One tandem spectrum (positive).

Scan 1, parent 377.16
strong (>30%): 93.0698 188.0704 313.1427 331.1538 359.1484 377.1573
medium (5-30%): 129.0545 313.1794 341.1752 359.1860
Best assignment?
Small ions: 129.0545 C6H9O3+, 93.0698 C7H9+. Formula: undetermined. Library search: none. RT 6.3 min.
